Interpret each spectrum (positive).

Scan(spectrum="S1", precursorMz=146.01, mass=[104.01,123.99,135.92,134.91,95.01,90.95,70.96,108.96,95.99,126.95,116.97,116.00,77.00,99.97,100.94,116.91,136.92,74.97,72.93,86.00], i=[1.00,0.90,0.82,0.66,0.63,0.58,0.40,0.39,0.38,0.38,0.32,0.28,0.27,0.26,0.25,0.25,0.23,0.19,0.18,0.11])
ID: Likely inorganic or metal-containing ion. This scan alone may not settle the call. RT 113 s.

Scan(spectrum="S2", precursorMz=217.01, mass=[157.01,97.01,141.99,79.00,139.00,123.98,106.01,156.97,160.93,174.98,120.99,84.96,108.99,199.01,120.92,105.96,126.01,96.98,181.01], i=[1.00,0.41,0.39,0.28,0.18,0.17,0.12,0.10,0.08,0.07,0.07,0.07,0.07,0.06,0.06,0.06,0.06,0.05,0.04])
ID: Tentative composition C6H10NaO5S+. This spectrum alone may not be enough to confirm it. RT 86 s.

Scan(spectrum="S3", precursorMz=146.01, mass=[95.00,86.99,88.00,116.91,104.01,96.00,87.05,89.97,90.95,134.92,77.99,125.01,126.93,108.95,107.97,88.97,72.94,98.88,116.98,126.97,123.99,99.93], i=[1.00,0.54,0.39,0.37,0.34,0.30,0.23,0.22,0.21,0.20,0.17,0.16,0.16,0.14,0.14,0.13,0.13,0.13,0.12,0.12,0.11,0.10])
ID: Likely inorganic or metal-containing ion. This scan alone may not settle the call. RT 105 s.

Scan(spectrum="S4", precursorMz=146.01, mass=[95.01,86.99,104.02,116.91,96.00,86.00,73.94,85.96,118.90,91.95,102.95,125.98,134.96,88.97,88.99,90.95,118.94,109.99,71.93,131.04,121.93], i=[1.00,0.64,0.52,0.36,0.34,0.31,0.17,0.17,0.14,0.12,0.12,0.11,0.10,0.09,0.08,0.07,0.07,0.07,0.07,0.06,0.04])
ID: Likely inorganic or metal-containing ion. This scan alone may not settle the call. RT 86 s.

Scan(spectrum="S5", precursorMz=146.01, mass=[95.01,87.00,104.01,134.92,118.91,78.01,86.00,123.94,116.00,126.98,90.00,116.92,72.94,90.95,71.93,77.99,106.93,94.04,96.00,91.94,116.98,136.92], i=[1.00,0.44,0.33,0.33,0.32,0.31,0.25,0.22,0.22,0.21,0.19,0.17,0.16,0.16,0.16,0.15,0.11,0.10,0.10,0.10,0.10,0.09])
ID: Likely inorganic or metal-containing ion. This scan alone may not settle the call. RT 99 s.

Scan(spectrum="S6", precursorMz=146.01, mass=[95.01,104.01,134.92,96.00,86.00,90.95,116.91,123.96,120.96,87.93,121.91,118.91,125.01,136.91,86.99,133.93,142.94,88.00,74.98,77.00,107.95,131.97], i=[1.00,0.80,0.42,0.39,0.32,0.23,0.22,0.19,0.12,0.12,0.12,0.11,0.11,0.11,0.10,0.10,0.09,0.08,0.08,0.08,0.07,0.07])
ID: Likely inorganic or metal-containing ion. This scan alone may not settle the call. RT 109 s.

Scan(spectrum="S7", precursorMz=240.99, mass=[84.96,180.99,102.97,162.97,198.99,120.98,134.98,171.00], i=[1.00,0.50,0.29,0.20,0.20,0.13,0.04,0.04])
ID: Likely inorganic or metal-containing ion. RT 100 s.

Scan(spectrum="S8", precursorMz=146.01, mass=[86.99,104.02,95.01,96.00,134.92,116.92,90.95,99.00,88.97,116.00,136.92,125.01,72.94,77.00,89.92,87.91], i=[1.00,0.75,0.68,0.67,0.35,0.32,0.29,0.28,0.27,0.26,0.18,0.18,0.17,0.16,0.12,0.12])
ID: Likely inorganic or metal-containing ion. This scan alone may not settle the call. RT 95 s.

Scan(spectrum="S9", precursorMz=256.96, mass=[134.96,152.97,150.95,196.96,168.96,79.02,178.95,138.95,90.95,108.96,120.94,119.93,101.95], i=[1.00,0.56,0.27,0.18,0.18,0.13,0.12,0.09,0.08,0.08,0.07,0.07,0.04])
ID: Likely inorganic or metal-containing ion. RT 114 s.

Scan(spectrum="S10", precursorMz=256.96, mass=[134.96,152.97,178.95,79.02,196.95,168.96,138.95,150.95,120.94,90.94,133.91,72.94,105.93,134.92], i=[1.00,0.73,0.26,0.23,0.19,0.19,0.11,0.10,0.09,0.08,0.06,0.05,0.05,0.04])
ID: Likely inorganic or metal-containing ion. RT 113 s.

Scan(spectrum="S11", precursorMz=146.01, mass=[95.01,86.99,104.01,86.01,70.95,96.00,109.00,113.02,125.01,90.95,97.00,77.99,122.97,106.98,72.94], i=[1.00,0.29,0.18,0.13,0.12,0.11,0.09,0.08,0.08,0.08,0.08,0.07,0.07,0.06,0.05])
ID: Likely inorganic or metal-containing ion. This scan alone may not settle the call. RT 88 s.

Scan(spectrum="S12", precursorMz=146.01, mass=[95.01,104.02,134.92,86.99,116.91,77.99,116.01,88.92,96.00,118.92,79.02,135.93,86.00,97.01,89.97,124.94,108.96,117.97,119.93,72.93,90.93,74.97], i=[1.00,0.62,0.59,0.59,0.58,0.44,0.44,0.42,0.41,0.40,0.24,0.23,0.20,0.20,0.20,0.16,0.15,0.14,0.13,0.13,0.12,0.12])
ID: Likely inorganic or metal-containing ion. This scan alone may not settle the call. RT 102 s.

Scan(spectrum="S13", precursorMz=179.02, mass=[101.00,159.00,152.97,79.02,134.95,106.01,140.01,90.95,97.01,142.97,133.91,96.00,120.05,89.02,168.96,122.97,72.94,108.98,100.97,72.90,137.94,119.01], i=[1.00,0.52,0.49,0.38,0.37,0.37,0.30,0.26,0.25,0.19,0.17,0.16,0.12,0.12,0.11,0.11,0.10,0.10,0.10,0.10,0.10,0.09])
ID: Tentative composition C4H12NaO2S2+. This scan alone may not settle the call. RT 93 s.

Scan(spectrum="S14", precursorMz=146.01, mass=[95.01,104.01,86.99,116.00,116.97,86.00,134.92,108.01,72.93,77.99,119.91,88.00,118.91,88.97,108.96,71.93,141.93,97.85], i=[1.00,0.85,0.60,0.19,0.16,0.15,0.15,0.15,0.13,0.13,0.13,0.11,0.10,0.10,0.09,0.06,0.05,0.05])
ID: Likely inorganic or metal-containing ion. This scan alone may not settle the call. RT 93 s.

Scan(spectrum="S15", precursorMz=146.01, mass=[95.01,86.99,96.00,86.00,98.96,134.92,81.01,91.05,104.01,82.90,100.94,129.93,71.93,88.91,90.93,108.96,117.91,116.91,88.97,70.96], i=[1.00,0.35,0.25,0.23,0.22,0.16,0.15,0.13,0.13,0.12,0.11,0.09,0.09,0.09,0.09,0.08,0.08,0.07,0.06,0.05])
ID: Likely inorganic or metal-containing ion. This scan alone may not settle the call. RT 98 s.

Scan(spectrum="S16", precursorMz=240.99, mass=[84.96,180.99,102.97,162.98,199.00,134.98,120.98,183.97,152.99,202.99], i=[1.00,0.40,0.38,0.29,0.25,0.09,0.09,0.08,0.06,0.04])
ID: Likely inorganic or metal-containing ion. RT 112 s.

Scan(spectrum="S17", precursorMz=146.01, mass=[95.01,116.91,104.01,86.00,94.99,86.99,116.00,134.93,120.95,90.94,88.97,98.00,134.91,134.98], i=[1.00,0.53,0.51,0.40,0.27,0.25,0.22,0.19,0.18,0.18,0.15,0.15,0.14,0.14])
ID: Likely inorganic or metal-containing ion. This scan alone may not settle the call. RT 96 s.

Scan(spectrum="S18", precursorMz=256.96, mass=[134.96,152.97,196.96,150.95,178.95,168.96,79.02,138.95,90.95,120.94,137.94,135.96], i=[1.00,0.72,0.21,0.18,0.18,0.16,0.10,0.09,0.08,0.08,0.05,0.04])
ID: Likely inorganic or metal-containing ion. RT 84 s.

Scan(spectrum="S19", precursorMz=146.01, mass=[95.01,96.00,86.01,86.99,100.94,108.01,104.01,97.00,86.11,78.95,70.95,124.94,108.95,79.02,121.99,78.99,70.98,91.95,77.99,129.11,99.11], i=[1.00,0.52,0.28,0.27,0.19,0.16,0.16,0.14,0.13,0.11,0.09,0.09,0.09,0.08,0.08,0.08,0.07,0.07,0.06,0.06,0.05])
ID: Likely inorganic or metal-containing ion. This scan alone may not settle the call. RT 88 s.

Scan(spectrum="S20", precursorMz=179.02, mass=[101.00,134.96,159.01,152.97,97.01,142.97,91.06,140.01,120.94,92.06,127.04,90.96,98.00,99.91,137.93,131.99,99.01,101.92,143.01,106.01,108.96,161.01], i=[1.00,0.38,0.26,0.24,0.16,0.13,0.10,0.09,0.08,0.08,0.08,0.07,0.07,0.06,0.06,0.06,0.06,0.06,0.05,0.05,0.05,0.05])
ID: Tentative composition C4H12NaO2S2+. This scan alone may not settle the call. RT 83 s.

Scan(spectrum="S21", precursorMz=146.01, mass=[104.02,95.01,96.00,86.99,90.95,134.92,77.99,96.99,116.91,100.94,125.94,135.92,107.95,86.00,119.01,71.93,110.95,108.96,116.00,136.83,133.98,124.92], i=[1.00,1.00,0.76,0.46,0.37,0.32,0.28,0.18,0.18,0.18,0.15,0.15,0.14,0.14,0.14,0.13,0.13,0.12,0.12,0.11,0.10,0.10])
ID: Likely inorganic or metal-containing ion. This scan alone may not settle the call. RT 111 s.

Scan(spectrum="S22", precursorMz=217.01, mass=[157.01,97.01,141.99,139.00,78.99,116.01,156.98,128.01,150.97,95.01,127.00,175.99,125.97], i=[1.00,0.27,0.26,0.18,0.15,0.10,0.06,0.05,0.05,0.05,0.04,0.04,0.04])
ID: Tentative composition C6H10NaO5S+. This spectrum alone may not be enough to confirm it. RT 92 s.

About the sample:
Instrument: Maxis II HD Bruker q-TOF
Study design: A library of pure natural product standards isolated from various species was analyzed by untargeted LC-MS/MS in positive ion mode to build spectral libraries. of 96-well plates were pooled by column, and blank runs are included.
Run type: blank
Title: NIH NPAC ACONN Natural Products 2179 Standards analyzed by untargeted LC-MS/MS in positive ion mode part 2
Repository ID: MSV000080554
